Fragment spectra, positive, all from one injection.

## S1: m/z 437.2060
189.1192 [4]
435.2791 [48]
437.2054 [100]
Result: Composition C23H30N2NaO5+; not identified further. This ion alone may not settle the call. Elutes at 5.8 min.

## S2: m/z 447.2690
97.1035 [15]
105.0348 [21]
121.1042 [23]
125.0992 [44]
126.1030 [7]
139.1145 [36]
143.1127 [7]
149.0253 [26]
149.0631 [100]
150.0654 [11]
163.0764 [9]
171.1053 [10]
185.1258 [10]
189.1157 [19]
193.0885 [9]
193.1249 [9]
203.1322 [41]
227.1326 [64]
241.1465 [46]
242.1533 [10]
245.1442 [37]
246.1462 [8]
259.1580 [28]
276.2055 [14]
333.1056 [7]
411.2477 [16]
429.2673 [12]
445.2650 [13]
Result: Neutral losses: 2 H2O to 411.2477. Formula: undetermined. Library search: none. Elutes at 5.1 min.

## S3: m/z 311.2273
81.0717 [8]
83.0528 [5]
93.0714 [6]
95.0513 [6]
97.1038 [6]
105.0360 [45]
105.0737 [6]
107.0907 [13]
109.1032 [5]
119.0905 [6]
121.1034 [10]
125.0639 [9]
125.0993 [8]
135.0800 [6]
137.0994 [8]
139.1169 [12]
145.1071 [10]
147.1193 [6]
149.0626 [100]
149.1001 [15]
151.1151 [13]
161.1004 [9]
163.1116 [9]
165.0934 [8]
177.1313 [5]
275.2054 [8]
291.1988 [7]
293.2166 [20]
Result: Neutral losses: H2O to 293.2166. By mass alone: 109.1032 C8H13+, 93.0714 C7H9+, 81.0717 C6H9+. Formula: undetermined. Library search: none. Elutes at 4.9 min.

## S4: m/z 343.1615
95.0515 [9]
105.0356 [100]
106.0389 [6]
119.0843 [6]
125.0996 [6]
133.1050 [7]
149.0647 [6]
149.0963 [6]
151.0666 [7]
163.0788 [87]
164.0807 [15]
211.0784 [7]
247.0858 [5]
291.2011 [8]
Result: Tentative composition C20H24ClN2O+. This scan alone may not settle the call. Some main peaks are unassigned, so the spectrum may be mixed. Elutes at 5.1 min.

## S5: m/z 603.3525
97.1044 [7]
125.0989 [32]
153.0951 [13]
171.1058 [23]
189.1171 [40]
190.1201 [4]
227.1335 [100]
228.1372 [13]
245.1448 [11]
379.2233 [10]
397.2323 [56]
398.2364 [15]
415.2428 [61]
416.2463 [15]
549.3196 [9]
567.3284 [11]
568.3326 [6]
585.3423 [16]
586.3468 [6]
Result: Neutral losses: H2O to 585.3423, 2 H2O to 567.3284. Formula: undetermined. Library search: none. Elutes at 5.8 min.

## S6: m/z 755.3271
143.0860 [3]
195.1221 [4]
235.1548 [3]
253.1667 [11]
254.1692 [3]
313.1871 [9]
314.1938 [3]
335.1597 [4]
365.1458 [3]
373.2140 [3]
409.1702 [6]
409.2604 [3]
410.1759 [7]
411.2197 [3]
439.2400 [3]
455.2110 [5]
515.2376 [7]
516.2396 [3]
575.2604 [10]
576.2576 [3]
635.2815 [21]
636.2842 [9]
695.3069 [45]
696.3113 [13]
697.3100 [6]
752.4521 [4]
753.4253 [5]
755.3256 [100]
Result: Neutral losses: C2H4O2 to 695.3069, C6H12O6 to 575.2604. Formula: undetermined. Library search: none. Elutes at 5.5 min.

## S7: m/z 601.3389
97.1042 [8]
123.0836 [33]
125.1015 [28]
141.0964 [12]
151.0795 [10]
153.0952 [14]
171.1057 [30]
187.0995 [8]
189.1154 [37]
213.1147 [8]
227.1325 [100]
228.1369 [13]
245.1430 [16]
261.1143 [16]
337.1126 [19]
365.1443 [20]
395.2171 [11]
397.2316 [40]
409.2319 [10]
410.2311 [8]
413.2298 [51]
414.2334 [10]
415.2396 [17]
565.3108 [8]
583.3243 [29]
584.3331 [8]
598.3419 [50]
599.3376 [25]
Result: Neutral losses: H2O to 583.3243. Formula: undetermined. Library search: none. Elutes at 5.7 min.

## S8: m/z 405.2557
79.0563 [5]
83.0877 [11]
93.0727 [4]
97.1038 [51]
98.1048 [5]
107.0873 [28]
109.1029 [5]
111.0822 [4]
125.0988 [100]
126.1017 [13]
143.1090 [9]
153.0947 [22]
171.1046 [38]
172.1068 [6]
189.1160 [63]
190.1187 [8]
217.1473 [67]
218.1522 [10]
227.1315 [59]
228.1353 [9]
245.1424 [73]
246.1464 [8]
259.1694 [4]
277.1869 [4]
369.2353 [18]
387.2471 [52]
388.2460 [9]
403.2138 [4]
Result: Neutral losses: H2O to 387.2471, 2 H2O to 369.2353. By mass alone: 107.0873 C8H11+. Formula: undetermined. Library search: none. Elutes at 4.7 min.

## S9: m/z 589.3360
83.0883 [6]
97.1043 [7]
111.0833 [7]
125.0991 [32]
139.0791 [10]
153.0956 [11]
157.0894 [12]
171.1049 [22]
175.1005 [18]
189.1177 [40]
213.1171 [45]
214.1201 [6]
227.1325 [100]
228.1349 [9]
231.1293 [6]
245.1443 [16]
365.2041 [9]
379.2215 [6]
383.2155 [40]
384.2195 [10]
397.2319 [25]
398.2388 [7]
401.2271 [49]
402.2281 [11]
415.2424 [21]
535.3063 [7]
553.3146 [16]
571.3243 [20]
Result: Neutral losses: H2O to 571.3243, 2 H2O to 553.3146. Formula: undetermined. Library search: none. Elutes at 5.6 min.

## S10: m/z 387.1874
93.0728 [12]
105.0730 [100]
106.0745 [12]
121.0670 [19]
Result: Tentative composition C19H28N2NaO5+. This ion alone may not settle the call. Some main peaks are unassigned, so the spectrum may be mixed. Elutes at 5.3 min.

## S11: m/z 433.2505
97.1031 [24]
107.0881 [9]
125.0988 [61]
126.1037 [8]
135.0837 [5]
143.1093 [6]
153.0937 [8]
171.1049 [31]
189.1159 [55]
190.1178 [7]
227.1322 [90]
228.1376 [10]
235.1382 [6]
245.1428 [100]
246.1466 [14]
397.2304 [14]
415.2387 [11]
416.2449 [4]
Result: Neutral losses: H2O to 415.2387, 2 H2O to 397.2304. By mass alone: 97.1031 C7H13+. Formula: undetermined. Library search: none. Elutes at 4.8 min.

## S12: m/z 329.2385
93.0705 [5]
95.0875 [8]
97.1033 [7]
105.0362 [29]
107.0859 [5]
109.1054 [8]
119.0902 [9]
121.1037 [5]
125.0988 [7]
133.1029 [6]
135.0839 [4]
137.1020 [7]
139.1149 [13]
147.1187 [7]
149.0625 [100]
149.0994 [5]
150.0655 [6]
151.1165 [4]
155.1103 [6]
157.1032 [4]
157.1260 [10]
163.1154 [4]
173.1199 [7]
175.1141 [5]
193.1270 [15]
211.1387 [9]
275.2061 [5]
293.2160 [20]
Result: Neutral losses: 2 H2O to 293.2160. By mass alone: 95.0875 C7H11+. Formula: undetermined. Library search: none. Elutes at 5.0 min.

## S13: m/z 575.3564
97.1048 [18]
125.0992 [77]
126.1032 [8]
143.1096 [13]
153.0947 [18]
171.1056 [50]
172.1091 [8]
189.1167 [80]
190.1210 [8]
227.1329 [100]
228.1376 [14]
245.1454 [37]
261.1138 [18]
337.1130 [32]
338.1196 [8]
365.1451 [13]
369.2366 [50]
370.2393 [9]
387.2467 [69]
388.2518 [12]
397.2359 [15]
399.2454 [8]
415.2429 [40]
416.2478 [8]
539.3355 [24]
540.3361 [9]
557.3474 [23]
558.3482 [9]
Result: Neutral losses: H2O to 557.3474, 2 H2O to 539.3355. Formula: undetermined. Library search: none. Elutes at 5.7 min.

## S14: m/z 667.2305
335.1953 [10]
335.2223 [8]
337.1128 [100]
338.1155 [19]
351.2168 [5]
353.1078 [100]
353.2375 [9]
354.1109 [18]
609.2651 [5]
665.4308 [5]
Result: Candidate ion formulas, none certain: C25H39N4O17+ 0.16. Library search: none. Elutes at 5.2 min.

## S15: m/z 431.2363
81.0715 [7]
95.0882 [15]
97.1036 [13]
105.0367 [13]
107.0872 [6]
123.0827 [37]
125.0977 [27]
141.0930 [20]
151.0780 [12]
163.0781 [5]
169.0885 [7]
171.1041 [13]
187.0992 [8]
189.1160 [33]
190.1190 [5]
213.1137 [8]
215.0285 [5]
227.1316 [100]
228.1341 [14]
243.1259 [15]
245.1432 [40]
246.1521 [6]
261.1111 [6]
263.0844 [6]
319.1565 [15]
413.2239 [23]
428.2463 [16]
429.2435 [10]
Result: Neutral losses: H2O to 413.2239. By mass alone: 141.0930 C8H13O2+, 107.0872 C8H11+, 81.0715 C6H9+. Formula: undetermined. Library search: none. Elutes at 4.6 min.

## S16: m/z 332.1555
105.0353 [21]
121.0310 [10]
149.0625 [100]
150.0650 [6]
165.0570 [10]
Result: Formula: undetermined. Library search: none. Elutes at 5.2 min.

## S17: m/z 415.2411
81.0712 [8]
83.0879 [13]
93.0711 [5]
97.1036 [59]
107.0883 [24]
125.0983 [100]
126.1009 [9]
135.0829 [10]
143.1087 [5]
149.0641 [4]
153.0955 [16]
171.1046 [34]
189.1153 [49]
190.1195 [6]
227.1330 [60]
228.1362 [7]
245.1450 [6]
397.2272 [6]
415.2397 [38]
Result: By mass alone: 143.1087 C8H15O2+, 93.0711 C7H9+, 81.0712 C6H9+. Formula: undetermined. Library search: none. Elutes at 4.9 min.

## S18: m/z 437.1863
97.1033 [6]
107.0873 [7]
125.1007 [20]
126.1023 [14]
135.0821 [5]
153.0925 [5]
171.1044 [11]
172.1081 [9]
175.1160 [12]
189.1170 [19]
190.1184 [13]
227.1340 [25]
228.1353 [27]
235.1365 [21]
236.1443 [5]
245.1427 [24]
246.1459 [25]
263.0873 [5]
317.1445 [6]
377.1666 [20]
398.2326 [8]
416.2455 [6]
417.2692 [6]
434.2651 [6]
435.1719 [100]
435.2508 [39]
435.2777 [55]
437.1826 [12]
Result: Neutral losses: C2H4O2 to 377.1666. By mass alone: 107.0873 C8H11+. Formula: undetermined. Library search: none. Elutes at 4.8 min.

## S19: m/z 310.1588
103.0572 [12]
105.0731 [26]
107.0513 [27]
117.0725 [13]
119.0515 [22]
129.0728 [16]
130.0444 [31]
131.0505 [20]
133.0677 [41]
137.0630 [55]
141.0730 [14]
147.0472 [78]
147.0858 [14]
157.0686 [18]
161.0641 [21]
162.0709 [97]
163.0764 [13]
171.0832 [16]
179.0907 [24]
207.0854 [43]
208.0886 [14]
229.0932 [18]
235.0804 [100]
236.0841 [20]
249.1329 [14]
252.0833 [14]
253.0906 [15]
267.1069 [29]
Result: Candidate ion formulas, none certain: C15H24N3O2S+ 0.25. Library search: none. Elutes at 5.4 min.

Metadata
Species: Homo sapiens
Mass spectrometer: maXis
Study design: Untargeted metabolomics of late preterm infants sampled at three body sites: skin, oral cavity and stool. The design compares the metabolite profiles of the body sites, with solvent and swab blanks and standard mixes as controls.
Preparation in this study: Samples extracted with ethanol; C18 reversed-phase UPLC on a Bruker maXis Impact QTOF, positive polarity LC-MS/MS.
Method: C18 RP-UPLC maXis Impact positive mode
Clinical group: healthy late preterm infant
Material: skin swab
Accession: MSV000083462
